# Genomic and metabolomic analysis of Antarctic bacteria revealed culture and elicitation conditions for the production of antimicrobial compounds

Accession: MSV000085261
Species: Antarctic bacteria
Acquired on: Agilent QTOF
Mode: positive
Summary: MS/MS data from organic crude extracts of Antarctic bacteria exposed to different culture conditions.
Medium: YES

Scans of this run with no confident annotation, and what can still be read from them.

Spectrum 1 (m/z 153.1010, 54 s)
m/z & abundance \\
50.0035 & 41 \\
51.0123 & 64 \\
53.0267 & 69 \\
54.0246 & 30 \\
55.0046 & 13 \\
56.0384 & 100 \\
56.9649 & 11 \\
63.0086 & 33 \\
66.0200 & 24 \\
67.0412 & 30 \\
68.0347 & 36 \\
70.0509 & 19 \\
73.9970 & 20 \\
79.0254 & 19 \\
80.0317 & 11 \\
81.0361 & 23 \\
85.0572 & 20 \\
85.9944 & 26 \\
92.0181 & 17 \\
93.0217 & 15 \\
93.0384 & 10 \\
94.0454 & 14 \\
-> Ion formula probably C8H13N2O+. This ion alone may not settle the call.

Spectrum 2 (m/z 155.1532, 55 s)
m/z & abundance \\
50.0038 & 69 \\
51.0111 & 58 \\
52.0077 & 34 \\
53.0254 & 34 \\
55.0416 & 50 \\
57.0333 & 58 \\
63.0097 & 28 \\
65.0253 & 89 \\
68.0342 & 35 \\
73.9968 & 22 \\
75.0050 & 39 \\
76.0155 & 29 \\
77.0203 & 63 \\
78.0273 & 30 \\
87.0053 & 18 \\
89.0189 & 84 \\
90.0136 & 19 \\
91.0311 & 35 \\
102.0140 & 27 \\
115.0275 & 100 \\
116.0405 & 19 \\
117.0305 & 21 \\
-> Ion formula probably C9H19N2+. A better scan would help confirm this. Some main peaks are unassigned, so the spectrum may be mixed.

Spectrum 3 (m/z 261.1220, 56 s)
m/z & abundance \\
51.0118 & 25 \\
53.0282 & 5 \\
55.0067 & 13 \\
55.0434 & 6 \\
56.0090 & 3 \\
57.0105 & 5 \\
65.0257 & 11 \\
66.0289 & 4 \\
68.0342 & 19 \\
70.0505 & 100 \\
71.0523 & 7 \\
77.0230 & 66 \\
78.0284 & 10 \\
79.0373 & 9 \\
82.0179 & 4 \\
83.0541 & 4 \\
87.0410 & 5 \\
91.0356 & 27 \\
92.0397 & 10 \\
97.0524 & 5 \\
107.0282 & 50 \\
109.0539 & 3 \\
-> Composition C14H17N2O3+; not identified further. A better scan would help confirm this.

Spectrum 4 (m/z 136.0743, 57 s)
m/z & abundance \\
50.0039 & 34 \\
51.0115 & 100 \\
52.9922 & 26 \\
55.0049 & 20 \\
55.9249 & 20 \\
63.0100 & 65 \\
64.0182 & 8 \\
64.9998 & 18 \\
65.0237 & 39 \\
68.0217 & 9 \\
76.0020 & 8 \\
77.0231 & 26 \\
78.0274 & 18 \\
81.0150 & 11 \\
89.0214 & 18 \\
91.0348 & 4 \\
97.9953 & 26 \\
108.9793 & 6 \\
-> Ion formula probably C8H10NO+.

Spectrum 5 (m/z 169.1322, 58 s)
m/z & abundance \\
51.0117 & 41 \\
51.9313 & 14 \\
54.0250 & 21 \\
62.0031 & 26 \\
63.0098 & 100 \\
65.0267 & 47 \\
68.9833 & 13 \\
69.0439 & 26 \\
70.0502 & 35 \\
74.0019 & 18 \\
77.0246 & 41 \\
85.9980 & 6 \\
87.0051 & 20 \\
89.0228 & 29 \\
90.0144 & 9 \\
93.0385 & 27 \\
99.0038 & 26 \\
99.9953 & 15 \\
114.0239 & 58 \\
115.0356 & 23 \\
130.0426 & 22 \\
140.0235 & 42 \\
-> By mass alone: 69.0439 C3H5N2+. No formula scored well. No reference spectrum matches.

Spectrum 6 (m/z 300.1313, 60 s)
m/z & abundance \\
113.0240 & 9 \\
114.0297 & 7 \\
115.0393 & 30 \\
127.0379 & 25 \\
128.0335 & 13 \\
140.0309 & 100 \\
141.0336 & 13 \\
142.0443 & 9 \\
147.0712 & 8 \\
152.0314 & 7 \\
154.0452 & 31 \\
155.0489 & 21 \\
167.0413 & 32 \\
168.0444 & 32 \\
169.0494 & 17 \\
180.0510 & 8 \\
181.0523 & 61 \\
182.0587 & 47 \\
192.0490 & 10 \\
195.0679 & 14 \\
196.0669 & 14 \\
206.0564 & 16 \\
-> Ion formula probably C16H18N3O3+. A better scan would help confirm this.

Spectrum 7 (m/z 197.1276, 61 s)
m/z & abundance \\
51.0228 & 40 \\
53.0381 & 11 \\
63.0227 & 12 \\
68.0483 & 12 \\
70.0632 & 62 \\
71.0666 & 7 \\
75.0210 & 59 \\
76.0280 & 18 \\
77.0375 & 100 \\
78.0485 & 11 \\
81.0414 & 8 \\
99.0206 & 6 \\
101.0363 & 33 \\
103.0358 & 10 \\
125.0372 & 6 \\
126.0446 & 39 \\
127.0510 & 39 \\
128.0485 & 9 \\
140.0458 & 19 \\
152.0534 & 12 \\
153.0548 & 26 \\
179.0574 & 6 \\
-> Fragment formulas: 127.0510 C5H7N2O2+, 77.0375 C6H5+, 68.0483 C4H6N+, 63.0227 C5H3+, 53.0381 C4H5+, 51.0228 C4H3+. C10H17N2O2+; most likely C10H16N2O2 as [M+H]+. No structure assigned. Some main peaks are unassigned, so the spectrum may be mixed.

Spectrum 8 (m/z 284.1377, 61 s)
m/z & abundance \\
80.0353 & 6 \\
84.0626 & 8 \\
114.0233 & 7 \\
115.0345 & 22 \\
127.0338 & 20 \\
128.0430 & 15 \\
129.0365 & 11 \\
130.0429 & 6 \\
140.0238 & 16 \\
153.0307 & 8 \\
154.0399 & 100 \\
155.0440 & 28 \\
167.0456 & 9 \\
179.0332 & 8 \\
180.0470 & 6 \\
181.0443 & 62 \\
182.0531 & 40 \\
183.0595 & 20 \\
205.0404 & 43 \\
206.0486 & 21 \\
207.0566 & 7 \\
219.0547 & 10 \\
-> Composition C16H18N3O2+; not identified further. A better scan would help confirm this. Some main peaks are unassigned, so the spectrum may be mixed.

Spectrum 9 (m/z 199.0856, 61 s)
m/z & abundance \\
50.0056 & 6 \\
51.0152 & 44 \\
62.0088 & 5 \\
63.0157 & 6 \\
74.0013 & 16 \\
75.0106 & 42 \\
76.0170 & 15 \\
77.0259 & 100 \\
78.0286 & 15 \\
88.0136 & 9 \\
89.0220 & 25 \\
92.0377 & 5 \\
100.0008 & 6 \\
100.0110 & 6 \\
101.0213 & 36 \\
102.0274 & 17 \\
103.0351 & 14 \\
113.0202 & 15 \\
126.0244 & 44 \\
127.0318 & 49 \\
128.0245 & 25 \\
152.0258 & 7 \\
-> Composition C12H11N2O+; not identified further. A better scan would help confirm this. Some main peaks are unassigned, so the spectrum may be mixed.

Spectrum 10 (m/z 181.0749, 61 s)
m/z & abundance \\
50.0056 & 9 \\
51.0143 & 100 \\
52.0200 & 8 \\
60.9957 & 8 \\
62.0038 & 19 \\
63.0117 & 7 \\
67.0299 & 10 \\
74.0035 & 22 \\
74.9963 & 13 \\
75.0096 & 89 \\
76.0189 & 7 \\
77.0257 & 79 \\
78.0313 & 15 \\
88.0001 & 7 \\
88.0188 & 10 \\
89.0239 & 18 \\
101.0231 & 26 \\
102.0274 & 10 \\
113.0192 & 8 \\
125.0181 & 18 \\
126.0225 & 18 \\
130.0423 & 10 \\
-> Composition C12H9N2+; not identified further. A better scan would help confirm this.

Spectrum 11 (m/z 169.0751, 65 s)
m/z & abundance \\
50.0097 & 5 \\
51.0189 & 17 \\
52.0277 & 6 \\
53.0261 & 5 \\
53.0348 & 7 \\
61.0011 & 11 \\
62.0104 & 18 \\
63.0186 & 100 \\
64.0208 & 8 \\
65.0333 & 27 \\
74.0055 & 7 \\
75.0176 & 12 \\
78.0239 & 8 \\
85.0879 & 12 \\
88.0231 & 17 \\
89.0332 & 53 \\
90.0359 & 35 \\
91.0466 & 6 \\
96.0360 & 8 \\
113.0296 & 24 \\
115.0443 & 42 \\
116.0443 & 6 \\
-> Composition C11H9N2+; not identified further. A better scan would help confirm this. Some main peaks are unassigned, so the spectrum may be mixed.

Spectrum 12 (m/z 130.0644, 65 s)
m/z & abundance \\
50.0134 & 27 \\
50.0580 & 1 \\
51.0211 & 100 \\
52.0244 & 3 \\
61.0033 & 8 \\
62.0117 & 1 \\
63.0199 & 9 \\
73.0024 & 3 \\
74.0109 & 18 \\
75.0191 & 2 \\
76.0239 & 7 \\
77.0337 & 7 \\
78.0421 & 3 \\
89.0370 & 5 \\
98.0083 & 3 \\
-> Composition C9H8N+; not identified further. A better scan would help confirm this. Some main peaks are unassigned, so the spectrum may be mixed.

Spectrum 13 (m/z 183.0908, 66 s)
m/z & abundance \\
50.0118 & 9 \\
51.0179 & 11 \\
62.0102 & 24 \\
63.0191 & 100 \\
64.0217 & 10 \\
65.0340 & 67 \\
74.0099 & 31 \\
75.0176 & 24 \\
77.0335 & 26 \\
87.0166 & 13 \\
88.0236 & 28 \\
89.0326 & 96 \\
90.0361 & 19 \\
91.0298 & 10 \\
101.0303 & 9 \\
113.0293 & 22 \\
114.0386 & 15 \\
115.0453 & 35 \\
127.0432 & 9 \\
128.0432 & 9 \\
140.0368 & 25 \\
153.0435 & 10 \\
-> Composition C12H11N2+; not identified further. A better scan would help confirm this. Some main peaks are unassigned, so the spectrum may be mixed.

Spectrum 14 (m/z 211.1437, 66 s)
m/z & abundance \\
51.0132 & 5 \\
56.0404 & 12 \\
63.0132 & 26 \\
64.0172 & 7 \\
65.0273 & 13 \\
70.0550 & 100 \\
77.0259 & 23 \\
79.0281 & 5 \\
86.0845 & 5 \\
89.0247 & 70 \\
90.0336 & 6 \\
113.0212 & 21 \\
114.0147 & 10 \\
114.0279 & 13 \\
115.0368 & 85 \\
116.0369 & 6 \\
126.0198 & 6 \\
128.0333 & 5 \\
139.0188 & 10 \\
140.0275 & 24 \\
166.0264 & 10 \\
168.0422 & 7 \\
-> Ion formula probably C11H19N2O2+. A better scan would help confirm this. Some main peaks are unassigned, so the spectrum may be mixed.

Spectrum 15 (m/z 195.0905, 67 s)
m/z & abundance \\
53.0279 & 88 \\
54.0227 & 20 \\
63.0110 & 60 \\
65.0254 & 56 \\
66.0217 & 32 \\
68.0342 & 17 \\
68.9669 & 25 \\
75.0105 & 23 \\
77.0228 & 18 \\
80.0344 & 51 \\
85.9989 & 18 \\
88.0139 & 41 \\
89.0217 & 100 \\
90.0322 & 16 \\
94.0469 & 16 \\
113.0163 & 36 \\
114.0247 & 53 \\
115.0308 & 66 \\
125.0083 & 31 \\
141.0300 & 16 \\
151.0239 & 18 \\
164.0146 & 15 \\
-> Composition C13H11N2+; not identified further. A better scan would help confirm this. Some main peaks are unassigned, so the spectrum may be mixed.
